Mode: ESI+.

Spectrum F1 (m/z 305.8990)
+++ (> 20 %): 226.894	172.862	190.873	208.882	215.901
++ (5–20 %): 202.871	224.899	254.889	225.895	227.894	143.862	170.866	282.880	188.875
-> Reads as inorganic or metal-containing ion. It comes off at 12.4 min.

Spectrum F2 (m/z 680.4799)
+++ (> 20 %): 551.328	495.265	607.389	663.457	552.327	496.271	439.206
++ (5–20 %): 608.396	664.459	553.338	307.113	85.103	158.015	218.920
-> [M+NH4]+ of C42H63O4P, probably Tris(2,4-di-tert-butylphenyl)phosphate, CC(C)(C)c1ccc(OP(=O)(Oc2ccc(C(C)(C)C)cc2C(C)(C)C)Oc2ccc(C(C)(C)C)cc2C(C)(C)C)c(C(C)(C)C)c1. Class: Organic phosphoric acids and derivatives. It comes off at 10.8 min.
Possible structures for C42H63O4P [M+NH4]+ (probability): Tris(2,4-di-tert-butylphenyl)phosphate, CC(C)(C)c1ccc(OP(=O)(Oc2ccc(C(C)(C)C)cc2C(C)(C)C)Oc2ccc(C(C)(C)C)cc2C(C)(C)C)c(C(C)(C)C)c1 (0.78); none of these (0.22)
Assigned peaks: 607.389 = C38H56O4P+; 551.328 = C34H48O4P+; 495.265 = C30H40O4P+

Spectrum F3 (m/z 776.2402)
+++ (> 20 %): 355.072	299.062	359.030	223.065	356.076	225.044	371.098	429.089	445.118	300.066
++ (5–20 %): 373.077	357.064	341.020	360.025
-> Reads as siloxane background ion. This scan alone may not settle the call. It comes off at 9.7 min.

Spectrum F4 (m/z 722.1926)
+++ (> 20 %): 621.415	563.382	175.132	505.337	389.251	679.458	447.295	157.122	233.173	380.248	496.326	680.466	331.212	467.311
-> Fragments with one fitting formula: 157.122 C9H17O2+. It comes off at 10.8 min.

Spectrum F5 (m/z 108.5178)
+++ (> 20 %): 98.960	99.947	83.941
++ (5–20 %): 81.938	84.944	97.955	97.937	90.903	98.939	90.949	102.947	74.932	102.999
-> Reads as inorganic or metal-containing ion. It comes off at 12.2 min.

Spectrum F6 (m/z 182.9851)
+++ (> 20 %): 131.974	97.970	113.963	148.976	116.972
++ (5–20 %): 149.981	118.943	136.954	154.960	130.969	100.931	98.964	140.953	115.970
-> Reads as inorganic or metal-containing ion. It comes off at 12.4 min.

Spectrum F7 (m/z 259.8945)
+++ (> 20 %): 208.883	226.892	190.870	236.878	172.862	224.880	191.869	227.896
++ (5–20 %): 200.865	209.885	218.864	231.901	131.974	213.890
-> Reads as inorganic or metal-containing ion. It comes off at 12.2 min.

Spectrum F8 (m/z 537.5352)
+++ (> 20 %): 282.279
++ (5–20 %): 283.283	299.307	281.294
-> Likely formula C34H68N2O2 ([M+H]+, ion C34H69N2O2+). This scan alone may not settle the call. It comes off at 11.2 min.
Possible structures for C34H68N2O2 [M+H]+ (probability): N-[2-(hexadecanoylamino)ethyl]hexadecanamide, CCCCCCCCCCCCCCCC(=O)NCCNC(=O)CCCCCCCCCCCCCCC (0.45); none of these (0.55)
Assigned peaks: 282.279 = C18H36NO+

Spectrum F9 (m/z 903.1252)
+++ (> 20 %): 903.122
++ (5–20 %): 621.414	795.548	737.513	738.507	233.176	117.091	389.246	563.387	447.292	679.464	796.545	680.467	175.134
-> Fragments with one fitting formula: 117.091 C6H13O2+. It comes off at 9.8 min.

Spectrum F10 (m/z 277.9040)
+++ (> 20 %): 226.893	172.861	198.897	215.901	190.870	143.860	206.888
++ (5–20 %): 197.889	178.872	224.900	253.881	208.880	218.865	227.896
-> Reads as inorganic or metal-containing ion. It comes off at 12.4 min.

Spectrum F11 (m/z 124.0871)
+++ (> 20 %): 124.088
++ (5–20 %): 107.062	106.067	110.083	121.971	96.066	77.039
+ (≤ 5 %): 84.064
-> The ion is C6H10N3+. This scan alone may not settle the call. It comes off at 12.1 min.

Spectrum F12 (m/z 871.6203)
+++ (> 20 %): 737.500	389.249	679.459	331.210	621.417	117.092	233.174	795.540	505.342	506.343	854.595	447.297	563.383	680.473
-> Losses from the precursor: NH3 to 854.595. It comes off at 9.6 min.

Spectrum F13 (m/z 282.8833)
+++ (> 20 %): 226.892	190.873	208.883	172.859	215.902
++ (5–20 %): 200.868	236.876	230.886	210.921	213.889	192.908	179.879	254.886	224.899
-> Reads as inorganic or metal-containing ion. It comes off at 12.4 min.

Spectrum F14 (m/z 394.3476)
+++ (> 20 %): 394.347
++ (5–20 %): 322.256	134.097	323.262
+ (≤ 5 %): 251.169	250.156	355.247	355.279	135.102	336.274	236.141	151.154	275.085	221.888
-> The ion is C28H44N+. This scan alone may not settle the call. It comes off at 9.7 min.

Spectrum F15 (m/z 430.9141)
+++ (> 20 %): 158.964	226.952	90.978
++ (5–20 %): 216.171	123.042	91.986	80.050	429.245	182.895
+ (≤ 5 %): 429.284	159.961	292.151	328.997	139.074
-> Probably not a sample metabolite as such: salt cluster ion, C6H6O12Na7+. It comes off at 12.1 min.

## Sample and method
Organism or sample type: Mus musculus
Mass spectrometer: impact
Sample: method: C18 RP-UHPLC, Bruker Maxis Impact, positive ESI; extract: methanol-water (1:1); health: healthy; material: caecum tissue
Study: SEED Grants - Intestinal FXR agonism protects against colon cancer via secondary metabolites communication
